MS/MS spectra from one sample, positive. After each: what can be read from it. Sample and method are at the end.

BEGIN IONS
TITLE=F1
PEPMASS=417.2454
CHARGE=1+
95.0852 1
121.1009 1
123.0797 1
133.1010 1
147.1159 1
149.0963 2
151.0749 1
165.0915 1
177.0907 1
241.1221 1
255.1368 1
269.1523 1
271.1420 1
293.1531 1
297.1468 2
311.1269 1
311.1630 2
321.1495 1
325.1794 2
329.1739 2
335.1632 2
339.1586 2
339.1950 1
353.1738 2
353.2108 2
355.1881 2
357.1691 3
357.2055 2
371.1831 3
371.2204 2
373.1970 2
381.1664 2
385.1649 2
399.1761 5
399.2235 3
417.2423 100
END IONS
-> Best ion formula, uncertain: C19H38NaO8+. This scan alone may not settle the call. Elutes at 6.7 min.

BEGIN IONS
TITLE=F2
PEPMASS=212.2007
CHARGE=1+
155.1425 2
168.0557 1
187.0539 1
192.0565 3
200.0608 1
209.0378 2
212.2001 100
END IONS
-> Best ion formula, uncertain: C13H26NO+. May be an in-source fragment. Elutes at 6.2 min.

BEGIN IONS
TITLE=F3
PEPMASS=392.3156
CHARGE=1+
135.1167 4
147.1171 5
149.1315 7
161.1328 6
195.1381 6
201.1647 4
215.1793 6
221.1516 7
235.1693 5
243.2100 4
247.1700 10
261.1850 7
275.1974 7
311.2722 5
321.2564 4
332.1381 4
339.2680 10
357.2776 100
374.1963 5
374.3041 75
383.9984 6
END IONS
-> Likely formula C24H41NO3 ([M+H]+, ion C24H42NO3+). (p = 0.75). Elutes at 6.7 min.
Fragment ions: 374.3041 C24H40NO2+ loss of H2O; 357.2776 C24H37O2+ loss of H2O + NH3; 321.2564 C24H33+ loss of H9NO3; 311.2722 C23H35+ loss of CH7NO3; 243.2100 C18H27+; 235.1693 C15H23O2+; 215.1793 C16H23+; 195.1381 C12H19O2+; 161.1328 C12H17+; 149.1315 C11H17+; 147.1171 C11H15+; 135.1167 C10H15+
Ranked candidates for C24H41NO3 [M+H]+: CC(CCC(=O)O)C1CCC2C3C(O)CC4CC(N)CCC4(C)C3CCC12C: 11%; CC(CCC(=O)O)C1CCC2C3CCC4CC(N)CCC4(C)C3CC(O)C12C: 8%; something else: 81%

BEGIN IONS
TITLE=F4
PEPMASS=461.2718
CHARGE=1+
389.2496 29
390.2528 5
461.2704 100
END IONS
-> [M+Na]+ of C21H42O9; best candidate, uncertain: CCCCCCOCCOCCOCCOCCOCCOCCOCCC(=O)O. (p = 0.51). Elutes at 6.6 min.
Fragment ions: 461.2704 C21H42NaO9+ (precursor); 389.2496 C18H38NaO7+ loss of C3H4O2
Ranked candidates for C21H42O9 [M+Na]+: CCCCCCOCCOCCOCCOCCOCCOCCOCCC(=O)O: 51%; CC(O)COC(C)COC(C)COC(C)COC(C)COC(C)COCCC(=O)O: 3%; something else: 46%

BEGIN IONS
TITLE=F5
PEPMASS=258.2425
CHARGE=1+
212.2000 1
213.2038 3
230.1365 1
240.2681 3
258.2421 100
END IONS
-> Best ion formula, uncertain: C15H32NO2+. This scan alone may not settle the call. Elutes at 6.2 min.

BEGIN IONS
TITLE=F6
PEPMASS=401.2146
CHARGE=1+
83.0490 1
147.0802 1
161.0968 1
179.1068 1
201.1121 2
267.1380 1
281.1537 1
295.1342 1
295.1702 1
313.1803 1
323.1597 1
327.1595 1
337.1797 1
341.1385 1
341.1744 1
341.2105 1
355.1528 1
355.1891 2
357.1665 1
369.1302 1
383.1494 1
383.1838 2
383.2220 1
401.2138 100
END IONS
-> The ion is C18H34NaO8+. This ion alone may not settle the call. Elutes at 6.8 min.

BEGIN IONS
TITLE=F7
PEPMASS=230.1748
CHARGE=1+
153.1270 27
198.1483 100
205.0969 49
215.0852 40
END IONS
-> Likely formula C12H23NO3 ([M+H]+, ion C12H24NO3+). (p = 0.78). Elutes at 6.5 min.
Fragment ions: 198.1483 C11H20NO2+ loss of CH4O; 153.1270 C10H17O+ loss of C2H7NO2

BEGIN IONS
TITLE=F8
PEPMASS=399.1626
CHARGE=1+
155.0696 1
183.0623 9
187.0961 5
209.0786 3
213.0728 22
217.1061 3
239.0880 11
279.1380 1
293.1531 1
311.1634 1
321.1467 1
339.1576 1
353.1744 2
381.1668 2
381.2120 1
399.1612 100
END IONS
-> Best ion formula, uncertain: C17H28NaO9+. (p = 0.51). Elutes at 6.1 min.
Fragment ions: 399.1612 C17H28NaO9+ (precursor); 239.0880 C10H16NaO5+; 217.1061 C10H17O5+; 213.0728 C8H14NaO5+; 209.0786 C9H14NaO4+; 187.0961 C9H15O4+; 183.0623 C7H12NaO4+; 155.0696 C8H11O3+

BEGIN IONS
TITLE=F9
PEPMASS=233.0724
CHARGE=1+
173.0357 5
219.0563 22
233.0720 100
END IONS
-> Reads as calcium adduct ion (CaC11H15NO2+). (p = 0.71). Elutes at 6.3 min.

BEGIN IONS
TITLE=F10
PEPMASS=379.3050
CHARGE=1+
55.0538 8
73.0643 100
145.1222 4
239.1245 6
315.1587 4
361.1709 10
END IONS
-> Best ion formula, uncertain: C20H43O6+. (p = 0.61). Elutes at 6.5 min.
Fragment ions: 145.1222 C8H17O2+; 73.0643 C4H9O+; 55.0538 C4H7+
Ranked candidates for C20H42O6 [M+H]+: 4-[4-[4-[4-(4-hydroxybutoxy)butoxy]butoxy]butoxy]butan-1-ol, OCCCCOCCCCOCCCCOCCCCOCCCCO: 49%; something else: 51%

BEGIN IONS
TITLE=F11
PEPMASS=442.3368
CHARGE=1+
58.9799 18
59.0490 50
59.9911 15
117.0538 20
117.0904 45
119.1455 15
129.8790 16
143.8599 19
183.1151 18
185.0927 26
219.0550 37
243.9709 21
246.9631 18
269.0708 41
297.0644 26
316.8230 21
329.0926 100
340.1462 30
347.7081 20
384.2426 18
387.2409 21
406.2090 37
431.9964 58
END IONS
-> Best ion formula, uncertain: C21H48NO8+. This scan alone may not settle the call. Elutes at 6.5 min.

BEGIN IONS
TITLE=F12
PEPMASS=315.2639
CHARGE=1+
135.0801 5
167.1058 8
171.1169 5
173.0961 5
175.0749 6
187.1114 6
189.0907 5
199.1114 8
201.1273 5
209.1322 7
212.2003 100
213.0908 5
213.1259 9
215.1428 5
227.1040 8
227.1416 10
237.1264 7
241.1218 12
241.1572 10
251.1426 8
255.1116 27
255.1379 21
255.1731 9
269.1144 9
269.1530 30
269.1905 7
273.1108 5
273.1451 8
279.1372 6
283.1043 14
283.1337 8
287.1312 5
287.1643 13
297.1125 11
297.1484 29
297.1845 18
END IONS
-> Best ion formula, uncertain: C17H35N2O3+. This scan alone may not settle the call. Elutes at 6.3 min.

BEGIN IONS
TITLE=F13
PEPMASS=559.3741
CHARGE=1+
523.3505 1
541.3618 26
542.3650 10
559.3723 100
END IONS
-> Best ion formula, uncertain: C32H51N2O6+. (p = 0.57). Elutes at 6.8 min.
Fragment ions: 559.3723 C32H51N2O6+ (precursor); 541.3618 C32H49N2O5+ loss of H2O; 523.3505 C32H47N2O4+ loss of 2 H2O
Ranked candidates for C32H50N2O6 [M+H]+: CC1CC(C)CC(C)C(O)C(C#N)=CC=CCC(C2CCCC2C(=O)N2CCOCC2)OC(=O)CC(O)C(C)C1: 12%; CC1(C)CC(C(CC(=O)O)NC(=O)CON=C2C=C3CCC4C(CCC5(C)C4CCC5(C)O)C3(C)CC2)CCO1: 4%; something else: 84%

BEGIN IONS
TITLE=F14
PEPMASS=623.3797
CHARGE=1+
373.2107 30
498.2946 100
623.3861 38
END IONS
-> Likely formula C35H50N4O6 ([M+H]+, ion C35H51N4O6+). This scan alone may not settle the call. (p = 0.80). Elutes at 6.8 min.
Fragment ions: 498.2946 C28H40N3O5+; 373.2107 C21H29N2O4+

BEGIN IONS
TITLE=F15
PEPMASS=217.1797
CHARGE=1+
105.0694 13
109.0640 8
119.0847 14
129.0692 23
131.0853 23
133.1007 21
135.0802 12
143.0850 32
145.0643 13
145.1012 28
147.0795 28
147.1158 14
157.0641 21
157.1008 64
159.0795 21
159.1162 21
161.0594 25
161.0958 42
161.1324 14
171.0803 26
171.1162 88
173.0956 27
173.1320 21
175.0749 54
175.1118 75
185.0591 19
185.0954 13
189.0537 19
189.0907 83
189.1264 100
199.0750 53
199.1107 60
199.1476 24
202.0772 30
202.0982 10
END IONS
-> Low-mass fragments fit 147.1158 C11H15+. No formula scored well. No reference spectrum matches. Elutes at 6.5 min.

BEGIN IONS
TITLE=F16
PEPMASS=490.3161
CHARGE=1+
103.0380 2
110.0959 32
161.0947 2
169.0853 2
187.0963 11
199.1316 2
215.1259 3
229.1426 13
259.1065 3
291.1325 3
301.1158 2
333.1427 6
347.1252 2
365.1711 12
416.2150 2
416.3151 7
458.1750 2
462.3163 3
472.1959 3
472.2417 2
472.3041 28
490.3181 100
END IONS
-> Precursor loses H2O to 472.3041, C2H2O3 to 416.3151. Formula candidates: C28H44NO6+ 0.95. Assuming C28H44NO6+: assigned ions: 472.3041 C28H42NO5+, 416.3151 C26H42NO3+, 229.1426 C12H21O4+, 199.1316 C11H19O3+, 187.0963 C9H15O4+, 169.0853 C9H13O3+, 161.0947 C11H13O+, 110.0959 C7H12N+, 103.0380 C4H7O3+. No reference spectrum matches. Elutes at 6.1 min.

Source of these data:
Source given for the study: environmental samples
Acquired on: LTQ Orbitrap Elite
Study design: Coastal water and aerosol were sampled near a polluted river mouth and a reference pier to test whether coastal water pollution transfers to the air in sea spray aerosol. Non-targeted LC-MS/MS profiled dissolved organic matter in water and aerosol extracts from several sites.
Setting: pier ocean water
Method: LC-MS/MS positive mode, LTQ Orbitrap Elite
Site: Imperial Beach
Extract: PPL solid-phase extraction
Material: seawater or river water
Latitude and longitude as deposited: 32.58 N, 117.14 W
Study: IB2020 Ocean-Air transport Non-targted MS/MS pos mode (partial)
